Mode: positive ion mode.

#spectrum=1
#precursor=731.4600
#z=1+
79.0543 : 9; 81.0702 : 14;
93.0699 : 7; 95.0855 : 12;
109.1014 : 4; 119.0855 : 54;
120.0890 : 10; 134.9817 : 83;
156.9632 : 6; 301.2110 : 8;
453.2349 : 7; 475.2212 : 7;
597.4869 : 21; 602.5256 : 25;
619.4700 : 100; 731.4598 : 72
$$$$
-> Low-mass fragments fit 119.0855 C9H11+, 95.0855 C7H11+, 93.0699 C7H9+, 81.0702 C6H9+, 79.0543 C6H7+. RT = 6.2 min

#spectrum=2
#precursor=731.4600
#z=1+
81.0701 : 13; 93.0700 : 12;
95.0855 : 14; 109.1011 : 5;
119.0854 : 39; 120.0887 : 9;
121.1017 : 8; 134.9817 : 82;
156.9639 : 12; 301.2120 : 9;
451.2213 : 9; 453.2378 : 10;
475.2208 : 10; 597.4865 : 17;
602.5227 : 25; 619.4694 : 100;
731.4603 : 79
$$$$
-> Low-mass fragments fit 121.1017 C9H13+, 119.0854 C9H11+, 95.0855 C7H11+, 93.0700 C7H9+, 81.0701 C6H9+. RT = 6.2 min

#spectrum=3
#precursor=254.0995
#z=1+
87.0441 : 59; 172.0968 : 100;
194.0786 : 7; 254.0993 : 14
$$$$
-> Tentatively 2-[acetyl(2-acetyloxyethyl)amino]ethyl acetate, CC(=O)OCCN(CCOC(C)=O)C(C)=O (C10H17NO5, [M+Na]+). RT = 6.3 min.
Peaks:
87.0441 C4H7O2+ (loss of C6H10NNaO3)
172.0968 C8H14NO3+ (loss of C2H3NaO2)
194.0786 C8H13NNaO3+ (loss of C2H4O2)
254.0993 precursor
Structure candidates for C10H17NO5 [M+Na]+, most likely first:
2-[acetyl(2-acetyloxyethyl)amino]ethyl acetate, CC(=O)OCCN(CCOC(C)=O)C(C)=O 65%
something else 35%

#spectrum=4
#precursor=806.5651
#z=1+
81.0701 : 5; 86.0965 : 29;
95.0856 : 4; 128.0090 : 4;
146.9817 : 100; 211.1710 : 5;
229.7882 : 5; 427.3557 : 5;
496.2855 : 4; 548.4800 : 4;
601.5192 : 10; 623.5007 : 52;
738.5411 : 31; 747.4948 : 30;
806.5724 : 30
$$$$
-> Best ion formula, uncertain: C44H82NNaO8P+. RT = 6.3 min.
Peaks:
81.0701 C6H9+
86.0965 C5H12N+
95.0856 C7H11+
146.9817 C2H5NaO4P+
747.4948 C41H73NaO8P+ (loss of C3H9N)
806.5724 precursor

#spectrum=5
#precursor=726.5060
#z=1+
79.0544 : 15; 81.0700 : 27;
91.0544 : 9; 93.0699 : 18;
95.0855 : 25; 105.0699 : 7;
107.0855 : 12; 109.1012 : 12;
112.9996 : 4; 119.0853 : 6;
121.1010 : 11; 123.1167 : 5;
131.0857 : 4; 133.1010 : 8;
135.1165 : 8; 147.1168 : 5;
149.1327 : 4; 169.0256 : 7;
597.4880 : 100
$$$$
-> Tentatively CCC=CCC=CCC=CCCCCCCCC(=O)OC(COC(=O)CCCCCCCC=CCC=CCCCCC)COP(=O)(O)OC or a related isomer (C40H69O8P, [M+NH4]+). RT = 6.2 min.
Peaks:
79.0544 C6H7+
81.0700 C6H9+
91.0544 C7H7+
93.0699 C7H9+
95.0855 C7H11+
105.0699 C8H9+
107.0855 C8H11+
109.1012 C8H13+
112.9996 CH6O4P+
119.0853 C9H11+
121.1010 C9H13+
123.1167 C9H15+
131.0857 C10H11+
133.1010 C10H13+
135.1165 C10H15+
147.1168 C11H15+
149.1327 C11H17+
169.0256 C4H10O5P+
Structure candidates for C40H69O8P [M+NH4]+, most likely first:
CCC=CCC=CCC=CCCCCCCCC(=O)OC(COC(=O)CCCCCCCC=CCC=CCCCCC)COP(=O)(O)OC 66%
CCC=CCC=CCC=CCCCCCCCCCC(=O)OC(COC(=O)CCCCCCCC=CCC=CCCC)COP(=O)(O)OC 4%
something else 30%

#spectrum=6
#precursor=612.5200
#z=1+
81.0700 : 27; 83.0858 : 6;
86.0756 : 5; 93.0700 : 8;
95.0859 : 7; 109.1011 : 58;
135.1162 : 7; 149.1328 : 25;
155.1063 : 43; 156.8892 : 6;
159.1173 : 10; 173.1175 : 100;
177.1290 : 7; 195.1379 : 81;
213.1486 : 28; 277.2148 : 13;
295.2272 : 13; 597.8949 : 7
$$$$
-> Best ion formula, uncertain: C36H70NO6+. RT = 6.3 min.
Peaks:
81.0700 C6H9+
83.0858 C6H11+
93.0700 C7H9+
95.0859 C7H11+
109.1011 C8H13+
135.1162 C10H15+
149.1328 C11H17+
155.1063 C9H15O2+
159.1173 C12H15+
173.1175 C9H17O3+
195.1379 C12H19O2+
213.1486 C12H21O3+
277.2148 C18H29O2+
295.2272 C18H31O3+

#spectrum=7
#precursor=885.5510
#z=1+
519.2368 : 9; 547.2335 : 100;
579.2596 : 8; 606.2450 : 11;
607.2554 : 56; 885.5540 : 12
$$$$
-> Tentatively Pheophytin-b, C=Cc1c(C)c2cc3nc(c4c5[nH]c(cc6nc(cc1[nH]2)C(C=O)=C6CC)c(C)c5C(=O)C4C(=O)OC)C(CCC(=O)OCC=C(C)CCCC(C)CCCC(C)CCCC(C)C)C3C or a related isomer (C55H72N4O6, [M+H]+). RT = 6.2 min.
Peaks:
547.2335 C33H31N4O4+
579.2596 C34H35N4O5+
606.2450 C35H34N4O6+•
607.2554 C35H35N4O6+
885.5540 precursor
Structure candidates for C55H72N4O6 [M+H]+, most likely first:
Pheophytin-b, C=Cc1c(C)c2cc3nc(c4c5[nH]c(cc6nc(cc1[nH]2)C(C=O)=C6CC)c(C)c5C(=O)C4C(=O)OC)C(CCC(=O)OCC=C(C)CCCC(C)CCCC(C)CCCC(C)C)C3C 54%
something else 46%

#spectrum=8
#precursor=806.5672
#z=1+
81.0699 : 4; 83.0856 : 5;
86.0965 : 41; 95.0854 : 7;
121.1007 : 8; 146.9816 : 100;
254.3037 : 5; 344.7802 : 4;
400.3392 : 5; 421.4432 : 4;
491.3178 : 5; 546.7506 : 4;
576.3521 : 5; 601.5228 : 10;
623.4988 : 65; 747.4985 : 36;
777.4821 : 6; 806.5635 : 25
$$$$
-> Best ion formula, uncertain: C44H82NNaO8P+. RT = 6.2 min.
Peaks:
81.0699 C6H9+
83.0856 C6H11+
86.0965 C5H12N+
95.0854 C7H11+
121.1007 C9H13+
146.9816 C2H5NaO4P+
806.5635 precursor

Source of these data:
Organism: Zea mays, Bacillus subtilis
MS platform: Q-Exactive
Preparation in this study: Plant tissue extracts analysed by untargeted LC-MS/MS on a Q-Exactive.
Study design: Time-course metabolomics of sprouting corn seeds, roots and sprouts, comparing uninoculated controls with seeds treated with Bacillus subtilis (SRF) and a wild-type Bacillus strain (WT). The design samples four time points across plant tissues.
This injection: material: seed; time: time point T3
Title: Corn Time Laps II
